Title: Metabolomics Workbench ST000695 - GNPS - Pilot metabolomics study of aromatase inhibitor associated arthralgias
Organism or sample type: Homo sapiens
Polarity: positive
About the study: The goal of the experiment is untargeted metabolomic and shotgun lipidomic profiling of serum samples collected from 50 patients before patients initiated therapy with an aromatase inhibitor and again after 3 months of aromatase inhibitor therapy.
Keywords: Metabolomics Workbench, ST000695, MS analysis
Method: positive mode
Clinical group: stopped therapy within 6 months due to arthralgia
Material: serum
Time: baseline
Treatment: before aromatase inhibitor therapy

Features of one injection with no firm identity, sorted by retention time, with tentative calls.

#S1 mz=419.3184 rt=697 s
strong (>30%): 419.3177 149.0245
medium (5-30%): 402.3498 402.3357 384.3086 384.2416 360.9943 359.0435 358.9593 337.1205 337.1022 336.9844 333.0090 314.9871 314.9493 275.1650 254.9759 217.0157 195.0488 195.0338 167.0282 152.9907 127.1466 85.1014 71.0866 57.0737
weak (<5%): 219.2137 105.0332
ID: Fragments with one fitting formula: 85.1014 C6H13+, 71.0866 C5H11+. Formula: undetermined. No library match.

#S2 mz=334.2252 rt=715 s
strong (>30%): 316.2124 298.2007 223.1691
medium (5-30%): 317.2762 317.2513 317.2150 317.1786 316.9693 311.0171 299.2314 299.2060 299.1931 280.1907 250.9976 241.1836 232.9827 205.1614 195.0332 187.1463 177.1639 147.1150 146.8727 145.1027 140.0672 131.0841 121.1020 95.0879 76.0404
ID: Fragments with one fitting formula: 121.1020 C9H13+, 76.0404 C2H6NO2+. Formula: undetermined. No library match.

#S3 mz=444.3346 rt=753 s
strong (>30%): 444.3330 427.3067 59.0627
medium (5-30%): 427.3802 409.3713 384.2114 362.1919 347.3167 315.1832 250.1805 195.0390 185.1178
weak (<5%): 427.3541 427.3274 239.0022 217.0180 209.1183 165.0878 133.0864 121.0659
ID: Tentative composition C24H46NO6+. The call may need more than this one scan.

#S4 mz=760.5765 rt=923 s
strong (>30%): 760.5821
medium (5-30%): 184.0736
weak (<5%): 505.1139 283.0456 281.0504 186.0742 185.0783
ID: Likely the lipid PC 34:2 (C42H80NO8P, [M+H]+). What was isolated is the M+2 isotope of that ion. Confidence 0.73.

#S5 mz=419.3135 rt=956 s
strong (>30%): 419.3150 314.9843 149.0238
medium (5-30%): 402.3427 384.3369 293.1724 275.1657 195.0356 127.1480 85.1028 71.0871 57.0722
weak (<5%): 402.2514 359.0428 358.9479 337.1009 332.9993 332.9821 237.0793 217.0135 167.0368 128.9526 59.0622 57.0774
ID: Tentatively Diisononyl phthalate, CC(C)CCCCCCOC(=O)c1ccccc1C(=O)OCCCCCCC(C)C or a related isomer (C26H42O4, [M+H]+).

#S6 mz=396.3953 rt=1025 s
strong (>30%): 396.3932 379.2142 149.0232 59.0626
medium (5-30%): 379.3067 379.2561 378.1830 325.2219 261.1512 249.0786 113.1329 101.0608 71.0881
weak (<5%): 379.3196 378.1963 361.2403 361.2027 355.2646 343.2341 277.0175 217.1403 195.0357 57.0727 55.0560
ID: Fragments with one fitting formula: 113.1329 C8H17+, 101.0608 C5H9O2+. Formula: undetermined. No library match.

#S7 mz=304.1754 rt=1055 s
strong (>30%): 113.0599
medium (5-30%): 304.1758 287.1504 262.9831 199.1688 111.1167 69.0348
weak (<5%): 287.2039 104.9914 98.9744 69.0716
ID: Mass differences fit NH3 to 287.1504. Formula candidates: C14H26NO6+ (49% of fragment height). If C14H26NO6+: peaks explained: 287.1504 C14H23O6+, 199.1688 C12H23O2+, 113.0599 C6H9O2+, 111.1167 C8H15+. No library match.

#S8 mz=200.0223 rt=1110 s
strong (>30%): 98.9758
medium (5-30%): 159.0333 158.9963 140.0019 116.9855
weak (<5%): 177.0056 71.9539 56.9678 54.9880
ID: Likely calcium adduct ion: CaC6H10NO4+. Confidence 0.80.
